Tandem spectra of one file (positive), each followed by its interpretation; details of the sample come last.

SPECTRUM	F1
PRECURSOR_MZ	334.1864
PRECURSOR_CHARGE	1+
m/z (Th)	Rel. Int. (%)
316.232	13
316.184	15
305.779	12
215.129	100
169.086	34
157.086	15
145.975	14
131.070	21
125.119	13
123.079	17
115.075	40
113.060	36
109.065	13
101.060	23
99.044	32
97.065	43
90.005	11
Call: Tentative composition C15H28NO7+. The call may need more than this one scan. Eluted at 969 s.
Peaks:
  97.065 C6H9O+
  99.044 C5H7O2+
  101.060 C5H9O2+
  109.065 C7H9O+
  113.060 C6H9O2+
  115.075 C6H11O2+
  131.070 C6H11O3+
  157.086 C8H13O3+ loss of C7H15NO4
  169.086 C9H13O3+ loss of C6H15NO4
  215.129 C11H19O4+ loss of C4H9NO3

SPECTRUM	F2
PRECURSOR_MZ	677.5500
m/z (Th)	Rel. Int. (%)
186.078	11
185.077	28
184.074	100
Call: Reads as inorganic or metal-containing ion. A better scan would help confirm this. Eluted at 954 s.

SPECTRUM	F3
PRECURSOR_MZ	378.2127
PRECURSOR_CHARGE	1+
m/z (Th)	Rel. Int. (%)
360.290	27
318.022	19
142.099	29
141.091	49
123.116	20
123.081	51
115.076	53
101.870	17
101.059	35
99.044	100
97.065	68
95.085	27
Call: Tentative composition C17H32NO8+. The call may need more than this one scan. Eluted at 956 s.
Peaks:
  95.085 C7H11+
  97.065 C6H9O+
  99.044 C5H7O2+
  101.059 C5H9O2+
  115.076 C6H11O2+
  123.081 C8H11O+
  123.116 C9H15+
  141.091 C8H13O2+

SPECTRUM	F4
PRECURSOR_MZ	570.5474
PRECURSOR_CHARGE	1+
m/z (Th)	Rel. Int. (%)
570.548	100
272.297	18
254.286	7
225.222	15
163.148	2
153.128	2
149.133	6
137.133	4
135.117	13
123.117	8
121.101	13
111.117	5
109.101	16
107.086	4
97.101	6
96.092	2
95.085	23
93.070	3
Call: Low-mass fragments fit 163.148 C12H19+, 153.128 C10H17O+, 149.133 C11H17+, 137.133 C10H17+, 135.117 C10H15+, 123.117 C9H15+, 121.101 C9H13+, 111.117 C8H15+, 109.101 C8H13+, 107.086 C8H11+, 97.101 C7H13+, 95.085 C7H11+, 93.070 C7H9+. No formula scored well. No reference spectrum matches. Eluted at 962 s.

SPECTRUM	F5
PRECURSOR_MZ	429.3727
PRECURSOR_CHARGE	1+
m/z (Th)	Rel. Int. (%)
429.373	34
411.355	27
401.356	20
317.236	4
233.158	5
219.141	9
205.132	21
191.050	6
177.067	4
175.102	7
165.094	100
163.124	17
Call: Ion formula C29H49O2+; adduct and structure open. A better scan would help confirm this. Some main peaks are unassigned, so the spectrum may be mixed. Eluted at 962 s.

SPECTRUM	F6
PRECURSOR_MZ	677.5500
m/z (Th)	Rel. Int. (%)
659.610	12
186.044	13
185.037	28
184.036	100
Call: Reads as inorganic or metal-containing ion. A better scan would help confirm this. Eluted at 965 s.

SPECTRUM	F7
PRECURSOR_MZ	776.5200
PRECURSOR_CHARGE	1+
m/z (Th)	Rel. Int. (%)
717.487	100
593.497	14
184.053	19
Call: Probably PC 36:7, C44H74NO8P, as [M+H]+. Eluted at 996 s.
Peaks:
  717.487 C42H70O7P+ loss of C2H5NO

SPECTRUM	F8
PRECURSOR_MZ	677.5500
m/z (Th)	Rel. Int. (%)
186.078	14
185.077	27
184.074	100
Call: Reads as inorganic or metal-containing ion. A better scan would help confirm this. Eluted at 965 s.

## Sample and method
Sample origin: Homo sapiens
Mass spectrometer: LTQ Velos ETD
Material: blood plasma
Method: LC-MS/MS lipidomics, positive mode
Project: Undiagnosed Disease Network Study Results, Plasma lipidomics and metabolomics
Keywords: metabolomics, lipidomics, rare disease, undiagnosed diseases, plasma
